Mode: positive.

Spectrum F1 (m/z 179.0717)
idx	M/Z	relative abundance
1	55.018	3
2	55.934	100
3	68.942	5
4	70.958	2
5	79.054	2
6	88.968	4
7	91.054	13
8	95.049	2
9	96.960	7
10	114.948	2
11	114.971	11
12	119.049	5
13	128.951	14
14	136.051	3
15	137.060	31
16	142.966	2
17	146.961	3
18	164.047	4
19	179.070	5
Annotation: Small ions: 137.060 C8H9O2+, 91.054 C7H7+. No formula scored well. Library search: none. RT 388 s.

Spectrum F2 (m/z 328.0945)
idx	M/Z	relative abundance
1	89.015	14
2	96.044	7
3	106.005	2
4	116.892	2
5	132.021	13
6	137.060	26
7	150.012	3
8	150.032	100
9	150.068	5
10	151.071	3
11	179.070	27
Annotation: Tentative composition C16H19KNO4+. This ion alone may not settle the call. RT 388 s.
Peak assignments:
96.044 = C5H6NO+
132.021 = C6H7KN+
137.060 = C8H9O2+
150.032 = C6H9KNO+
150.068 = C7H13KN+
179.070 = C10H11O3+

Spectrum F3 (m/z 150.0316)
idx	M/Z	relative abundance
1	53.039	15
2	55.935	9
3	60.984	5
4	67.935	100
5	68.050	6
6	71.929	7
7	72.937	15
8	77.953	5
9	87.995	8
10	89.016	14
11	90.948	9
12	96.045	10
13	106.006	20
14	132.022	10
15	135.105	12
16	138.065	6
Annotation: Neutral losses: H2O to 132.022. Small ions: 68.050 C4H6N+, 53.039 C4H5+. No formula scored well. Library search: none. RT 388 s.

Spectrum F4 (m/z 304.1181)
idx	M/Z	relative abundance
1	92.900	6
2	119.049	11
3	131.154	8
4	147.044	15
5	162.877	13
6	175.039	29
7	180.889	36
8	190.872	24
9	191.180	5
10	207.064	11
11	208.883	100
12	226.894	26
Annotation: Tentative composition C16H18NO5+. Some main peaks are unassigned, so the spectrum may be mixed. RT 422 s.

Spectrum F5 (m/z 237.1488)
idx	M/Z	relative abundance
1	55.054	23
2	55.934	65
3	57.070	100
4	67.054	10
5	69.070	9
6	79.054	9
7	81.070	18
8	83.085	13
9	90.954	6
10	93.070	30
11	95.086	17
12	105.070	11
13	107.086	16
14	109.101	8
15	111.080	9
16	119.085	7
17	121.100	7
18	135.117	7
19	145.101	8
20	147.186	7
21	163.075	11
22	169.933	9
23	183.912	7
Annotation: Likely formula C14H20O3 ([M+H]+, ion C14H21O3+). RT 448 s.
Peak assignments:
55.054 = C4H7+
57.070 = C4H9+
67.054 = C5H7+
69.070 = C5H9+
79.054 = C6H7+
81.070 = C6H9+
83.085 = C6H11+
93.070 = C7H9+
95.086 = C7H11+
105.070 = C8H9+
107.086 = C8H11+
109.101 = C8H13+
111.080 = C7H11O+
119.085 = C9H11+
121.100 = C9H13+
135.117 = C10H15+
145.101 = C11H13+ loss of C3H8O3
163.075 = C10H11O2+ loss of C4H10O

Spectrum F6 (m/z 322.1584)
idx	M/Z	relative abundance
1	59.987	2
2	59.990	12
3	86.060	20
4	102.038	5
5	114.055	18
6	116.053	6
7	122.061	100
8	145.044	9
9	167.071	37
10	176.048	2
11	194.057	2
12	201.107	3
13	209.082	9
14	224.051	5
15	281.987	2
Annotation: Tentatively CC(C)N1C(=O)N(c2ccc(O)cc2)CSC1=NC(C)(C)C or a related isomer (C16H23N3O2S, [M+H]+). RT 476 s.
Peak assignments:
59.990 = CH2NS+
86.060 = C4H8NO+
102.038 = C4H8NS+
114.055 = C5H8NO2+
116.053 = C5H10NS+
122.061 = C7H8NO+
Candidates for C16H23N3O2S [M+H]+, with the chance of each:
CC(C)N1C(=O)N(c2ccc(O)cc2)CSC1=NC(C)(C)C: 13%
CC(C)N1C(=O)N(c2cccc(O)c2)CSC1=NC(C)(C)C (in silico): 4%
something else: 83%

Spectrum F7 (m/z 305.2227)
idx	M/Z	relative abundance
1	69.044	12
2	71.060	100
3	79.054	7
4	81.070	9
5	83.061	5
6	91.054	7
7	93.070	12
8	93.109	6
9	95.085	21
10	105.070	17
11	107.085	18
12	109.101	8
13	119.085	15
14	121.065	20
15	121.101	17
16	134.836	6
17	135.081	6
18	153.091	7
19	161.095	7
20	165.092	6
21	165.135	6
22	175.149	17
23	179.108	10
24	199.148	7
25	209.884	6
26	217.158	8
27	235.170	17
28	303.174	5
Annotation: Tentative composition C18H29N2O2+. This ion alone may not settle the call. RT 540 s.
Peak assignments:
69.044 = C3H5N2+
71.060 = C3H7N2+
79.054 = C6H7+
81.070 = C6H9+
83.061 = C4H7N2+
91.054 = C7H7+
93.070 = C7H9+
95.085 = C7H11+
105.070 = C8H9+
107.085 = C8H11+
109.101 = C8H13+
119.085 = C9H11+
121.065 = C8H9O+
121.101 = C9H13+
135.081 = C9H11O+
153.091 = C9H13O2+
161.095 = C11H13O+
165.092 = C10H13O2+
175.149 = C13H19+
199.148 = C15H19+
217.158 = C15H21O+ loss of C3H8N2O
235.170 = C15H23O2+ loss of C3H6N2

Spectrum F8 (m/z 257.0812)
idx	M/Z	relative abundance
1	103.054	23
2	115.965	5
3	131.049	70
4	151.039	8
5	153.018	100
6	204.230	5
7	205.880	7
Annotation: Likely formula C15H12O4 ([M+H]+, ion C15H13O4+). RT 544 s.
Peak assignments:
103.054 = C8H7+
131.049 = C9H7O+
151.039 = C8H7O3+
153.018 = C7H5O4+
Candidates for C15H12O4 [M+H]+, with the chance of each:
O=C1CC(=C2C=CCC=C2)Oc2cc(O)cc(O)c21 (in silico): 12%
O=C1C=C(O)CC(=O)C1=C(O)C=Cc1ccccc1 (in silico): 8%
something else: 80%

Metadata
Sample origin: Piper
Mass spectrometer: Orbitrap ID-X
Preparation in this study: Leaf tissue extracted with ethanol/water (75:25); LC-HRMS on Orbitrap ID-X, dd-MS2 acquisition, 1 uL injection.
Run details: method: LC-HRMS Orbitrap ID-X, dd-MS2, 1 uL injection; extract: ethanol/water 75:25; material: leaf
Title: Piper Plants LC-HRMS Screening
Accession: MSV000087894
